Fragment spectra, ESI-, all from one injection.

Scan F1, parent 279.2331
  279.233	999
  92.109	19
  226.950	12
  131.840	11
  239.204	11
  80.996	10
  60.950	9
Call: Best ion formula, uncertain: C18H31O2-. CE 27.5.

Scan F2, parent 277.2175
  277.217	999 (C18H29O2- (precursor))
  59.014	149 (C2H3O2-)
  134.895	75
  225.008	33
Call: Likely formula C18H30O2 ([M-H]-, ion C18H29O2-). (p = 0.76). CE 27.5.

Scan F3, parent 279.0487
  96.970	999 (H2O4P- loss of C6H14O6)
  78.959	527 (O3P-)
Call: Best ion formula, uncertain: C6H16O10P-. (p = 0.84). CE 27.5.

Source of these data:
Species named by the depositors: Prunus persica
Instrument: Q Exactive
Title: Reference metabolome of Prunus persica, several tissues, redundant spectra removed
